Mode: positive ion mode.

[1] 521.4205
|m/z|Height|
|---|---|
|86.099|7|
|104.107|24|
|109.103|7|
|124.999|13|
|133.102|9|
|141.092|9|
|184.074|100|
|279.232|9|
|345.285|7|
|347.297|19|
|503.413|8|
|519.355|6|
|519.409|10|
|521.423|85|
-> Fragments with one fitting formula: 133.102 C10H13+, 104.107 C5H14NO+. Commonly read as 104.107 (choline), though other structures fit. Formula: undetermined. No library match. RT = 9.4 min

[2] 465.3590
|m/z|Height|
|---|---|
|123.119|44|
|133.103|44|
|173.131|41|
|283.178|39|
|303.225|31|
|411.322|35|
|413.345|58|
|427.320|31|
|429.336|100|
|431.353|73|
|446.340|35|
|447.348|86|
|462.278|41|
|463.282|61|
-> Tentative composition C28H49O5+. This scan alone may not settle the call. RT = 9.4 min

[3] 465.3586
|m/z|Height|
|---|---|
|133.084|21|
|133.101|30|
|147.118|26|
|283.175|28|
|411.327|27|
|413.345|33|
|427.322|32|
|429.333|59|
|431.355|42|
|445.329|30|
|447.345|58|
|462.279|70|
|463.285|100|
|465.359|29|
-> Tentative composition C28H49O5+. RT = 9.4 min

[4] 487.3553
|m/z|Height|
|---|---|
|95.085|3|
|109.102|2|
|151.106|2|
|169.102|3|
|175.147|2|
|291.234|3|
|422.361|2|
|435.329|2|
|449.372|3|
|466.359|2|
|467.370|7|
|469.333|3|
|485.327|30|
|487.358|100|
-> Fragments with one fitting formula: 95.085 C7H11+. Formula: undetermined. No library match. RT = 9.4 min

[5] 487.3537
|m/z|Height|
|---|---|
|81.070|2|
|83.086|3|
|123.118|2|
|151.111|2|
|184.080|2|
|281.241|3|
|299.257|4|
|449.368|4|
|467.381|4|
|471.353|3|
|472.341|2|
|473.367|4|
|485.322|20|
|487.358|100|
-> Fragments with one fitting formula: 83.086 C6H11+, 81.070 C6H9+. Formula: undetermined. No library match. RT = 9.4 min

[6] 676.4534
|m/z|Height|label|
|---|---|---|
|86.096|7|C5H12N+|
|124.999|6|C2H6O4P+|
|131.087|2||
|183.868|2||
|184.074|100|C5H15NO4P+|
|185.076|10||
|261.120|2||
|383.155|2||
|417.317|2||
|525.257|2||
|674.406|3||
|674.444|4||
|676.457|35|precursor|
-> Likely formula C35H66NO9P ([M+H]+, ion C35H67NO9P+). Likely class: Glycerophospholipids. This scan alone may not settle the call. RT = 9.4 min

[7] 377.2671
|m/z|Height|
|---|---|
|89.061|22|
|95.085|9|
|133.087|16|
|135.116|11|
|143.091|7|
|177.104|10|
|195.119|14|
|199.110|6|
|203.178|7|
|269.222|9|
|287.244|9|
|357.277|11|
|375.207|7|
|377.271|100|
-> Tentative composition C23H37O4+. This scan alone may not settle the call. RT = 9.4 min

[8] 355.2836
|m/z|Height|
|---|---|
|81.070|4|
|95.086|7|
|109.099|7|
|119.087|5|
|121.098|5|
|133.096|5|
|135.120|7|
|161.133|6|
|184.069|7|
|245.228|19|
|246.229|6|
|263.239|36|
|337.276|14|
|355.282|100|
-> Fragments with one fitting formula: 81.070 C6H9+. Formula: undetermined. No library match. RT = 9.4 min

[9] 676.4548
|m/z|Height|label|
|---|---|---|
|86.094|3||
|125.000|6|C2H6O4P+|
|184.073|100|C5H15NO4P+|
|185.076|6||
|377.268|2||
|676.457|25|precursor|
-> Likely formula C35H66NO9P ([M+H]+, ion C35H67NO9P+). Likely class: Glycerophospholipids. This scan alone may not settle the call. RT = 9.4 min

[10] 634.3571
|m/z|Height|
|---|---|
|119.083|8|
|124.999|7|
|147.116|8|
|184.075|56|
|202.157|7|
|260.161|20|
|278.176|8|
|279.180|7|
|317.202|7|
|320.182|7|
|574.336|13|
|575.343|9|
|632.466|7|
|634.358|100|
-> Neutral losses: C2H4O2 to 574.336. Formula: undetermined. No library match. RT = 9.4 min

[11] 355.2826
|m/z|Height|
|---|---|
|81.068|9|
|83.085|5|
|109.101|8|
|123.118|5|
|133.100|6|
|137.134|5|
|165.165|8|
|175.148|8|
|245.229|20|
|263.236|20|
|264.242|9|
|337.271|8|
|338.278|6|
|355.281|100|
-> Neutral losses: H2O to 337.271. Fragments with one fitting formula: 109.101 C8H13+, 83.085 C6H11+. Formula: undetermined. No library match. RT = 9.4 min

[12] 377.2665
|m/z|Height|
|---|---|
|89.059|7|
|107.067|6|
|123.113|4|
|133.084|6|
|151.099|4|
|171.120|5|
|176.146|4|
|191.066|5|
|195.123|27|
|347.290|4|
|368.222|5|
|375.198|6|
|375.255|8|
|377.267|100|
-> Composition C21H38NaO4+; not identified further. This ion alone may not settle the call. RT = 9.5 min

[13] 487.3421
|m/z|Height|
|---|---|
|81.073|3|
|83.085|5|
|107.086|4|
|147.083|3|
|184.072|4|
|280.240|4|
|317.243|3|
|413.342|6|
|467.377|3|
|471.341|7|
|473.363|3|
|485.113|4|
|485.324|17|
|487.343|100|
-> Tentative composition C30H47O5+. RT = 9.5 min

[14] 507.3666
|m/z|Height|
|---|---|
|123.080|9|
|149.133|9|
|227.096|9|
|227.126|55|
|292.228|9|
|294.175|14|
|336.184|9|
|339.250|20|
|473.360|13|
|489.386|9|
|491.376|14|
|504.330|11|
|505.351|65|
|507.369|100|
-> Fragments with one fitting formula: 149.133 C11H17+, 123.080 C8H11O+. Formula: undetermined. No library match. RT = 9.5 min

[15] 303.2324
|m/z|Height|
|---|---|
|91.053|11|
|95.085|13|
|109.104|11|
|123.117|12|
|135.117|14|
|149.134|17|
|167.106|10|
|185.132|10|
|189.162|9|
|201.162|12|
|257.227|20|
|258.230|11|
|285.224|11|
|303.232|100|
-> Composition C20H31O2+; not identified further. RT = 9.5 min

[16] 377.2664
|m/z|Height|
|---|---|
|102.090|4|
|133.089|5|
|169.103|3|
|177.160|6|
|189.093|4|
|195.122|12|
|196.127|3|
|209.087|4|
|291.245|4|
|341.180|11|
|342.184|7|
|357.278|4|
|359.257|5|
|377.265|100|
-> Composition C21H38NaO4+; not identified further. This ion alone may not settle the call. RT = 9.5 min

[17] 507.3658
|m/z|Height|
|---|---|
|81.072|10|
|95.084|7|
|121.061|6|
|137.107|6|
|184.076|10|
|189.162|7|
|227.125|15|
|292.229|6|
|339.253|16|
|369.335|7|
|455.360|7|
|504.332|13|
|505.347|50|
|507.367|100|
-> Tentative composition C28H52NaO6+. This scan alone may not settle the call. RT = 9.5 min

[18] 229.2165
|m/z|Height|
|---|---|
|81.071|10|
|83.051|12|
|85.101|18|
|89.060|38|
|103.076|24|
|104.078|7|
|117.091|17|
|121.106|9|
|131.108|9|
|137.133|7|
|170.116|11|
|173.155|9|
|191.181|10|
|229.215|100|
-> Likely formula C14H28O2 ([M+H]+, ion C14H29O2+). RT = 9.5 min

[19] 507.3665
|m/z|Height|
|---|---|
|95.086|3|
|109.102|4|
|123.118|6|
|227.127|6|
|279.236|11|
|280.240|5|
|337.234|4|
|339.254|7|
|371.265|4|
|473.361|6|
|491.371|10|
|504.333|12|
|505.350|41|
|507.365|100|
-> Tentative composition C28H52NaO6+. This scan alone may not settle the call. RT = 9.5 min

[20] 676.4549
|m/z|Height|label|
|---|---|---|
|125.001|6||
|184.073|100|C5H15NO4P+|
|185.079|8||
|317.176|4||
|335.160|2||
|614.352|2||
|674.390|3||
|674.425|3||
|674.457|3||
|676.460|19||
-> Likely formula C35H66NO9P ([M+H]+, ion C35H67NO9P+). Likely class: Glycerophospholipids. This scan alone may not settle the call. RT = 9.5 min

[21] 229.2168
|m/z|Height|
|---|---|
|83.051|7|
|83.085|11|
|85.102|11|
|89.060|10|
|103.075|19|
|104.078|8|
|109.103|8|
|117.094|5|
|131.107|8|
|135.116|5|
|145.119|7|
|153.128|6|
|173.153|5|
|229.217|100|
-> Composition C14H29O2+; not identified further. This scan alone may not settle the call. RT = 9.5 min

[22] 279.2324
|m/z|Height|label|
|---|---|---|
|81.071|55|C6H9+|
|95.085|56|C7H11+|
|107.085|8|C8H11+|
|109.101|42|C8H13+|
|121.101|8|C9H13+|
|123.118|46|C9H15+|
|137.134|23||
|149.134|8||
|151.148|8|C11H19+|
|161.129|7||
|237.183|7||
|243.212|8|C18H27+ loss of 2 H2O|
|261.219|7||
|279.233|100|precursor|
-> Composition C18H31O2+; not identified further. This scan alone may not settle the call. RT = 9.5 min

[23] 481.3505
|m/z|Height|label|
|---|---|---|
|104.108|2||
|139.113|2||
|236.127|3||
|339.251|21|C18H36NaO4+|
|340.260|4||
|341.305|2|C21H41O3+|
|423.348|4|C26H47O4+ loss of H3NaO2|
|429.335|3||
|465.372|4||
|467.372|2||
|479.289|4||
|479.339|6||
|479.378|7||
|481.351|100|precursor|
-> Likely formula C26H50O6 ([M+Na]+, ion C26H50NaO6+). This scan alone may not settle the call. RT = 9.5 min

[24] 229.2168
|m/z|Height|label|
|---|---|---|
|81.070|4|C6H9+|
|83.086|6|C6H11+|
|85.102|14|C6H13+|
|89.060|24||
|95.086|10|C7H11+|
|97.102|6|C7H13+|
|101.061|8||
|103.075|28|C5H11O2+|
|117.088|6||
|121.089|4||
|131.105|4||
|135.110|4||
|145.121|4||
|229.218|100|precursor|
-> Likely formula C14H28O2 ([M+H]+, ion C14H29O2+). Likely class: Fatty Acyls. This scan alone may not settle the call. RT = 9.5 min.
Structure candidates for C14H28O2 [M+H]+, most likely first: Ethyl dodecanoate, CCCCCCCCCCCC(=O)OCC 0.07; Myristic acid, CCCCCCCCCCCCCC(=O)O 0.07; none of these 0.86

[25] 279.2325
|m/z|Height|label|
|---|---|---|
|79.054|9|C6H7+|
|81.070|61|C6H9+|
|93.070|10|C7H9+|
|95.086|84|C7H11+|
|97.102|9||
|109.102|61|C8H13+|
|123.117|48|C9H15+|
|137.096|7|C9H13O+|
|137.133|28|C10H17+|
|179.141|9||
|209.154|9|C13H21O2+ loss of C5H10|
|223.171|7||
|261.224|14||
|279.234|100|precursor|
-> Probably FA 18:3, C18H30O2, as [M+H]+. RT = 9.5 min

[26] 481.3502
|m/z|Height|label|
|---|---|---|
|97.104|1||
|99.082|1||
|133.094|2||
|135.116|1|C10H15+|
|151.110|1|C8H16NaO+|
|163.151|1||
|184.074|2|C9H12O4+•|
|321.242|2||
|339.250|19|C18H36NaO4+|
|340.255|3||
|423.351|1||
|465.374|2||
|479.337|6||
|481.351|100|precursor|
-> Likely formula C26H50O6 ([M+Na]+, ion C26H50NaO6+). This scan alone may not settle the call. RT = 9.6 min

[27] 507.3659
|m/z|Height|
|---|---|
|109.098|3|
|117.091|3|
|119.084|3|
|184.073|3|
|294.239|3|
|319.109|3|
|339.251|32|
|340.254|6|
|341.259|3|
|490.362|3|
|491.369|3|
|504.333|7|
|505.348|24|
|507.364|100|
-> Tentative composition C28H52NaO6+. RT = 9.6 min

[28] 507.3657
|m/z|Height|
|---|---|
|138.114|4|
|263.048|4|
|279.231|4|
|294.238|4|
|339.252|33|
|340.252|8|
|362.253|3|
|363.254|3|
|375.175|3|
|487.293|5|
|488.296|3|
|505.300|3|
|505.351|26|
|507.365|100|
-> Tentative composition C28H52NaO6+. RT = 9.6 min

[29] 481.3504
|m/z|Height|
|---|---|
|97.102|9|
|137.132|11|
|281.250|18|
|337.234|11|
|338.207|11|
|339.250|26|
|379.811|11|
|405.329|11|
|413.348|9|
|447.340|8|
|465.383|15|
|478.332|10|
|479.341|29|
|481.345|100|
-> Formula: undetermined. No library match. RT = 9.6 min

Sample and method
Source: Homo sapiens
Instrument: maXis 4G
Preparation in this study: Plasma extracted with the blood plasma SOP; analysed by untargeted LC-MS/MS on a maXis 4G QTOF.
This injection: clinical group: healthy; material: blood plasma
Title: Nobel twin study blood plasma
Keywords: blood, serum, twins, NAFLD, Cirrhosis
Accession: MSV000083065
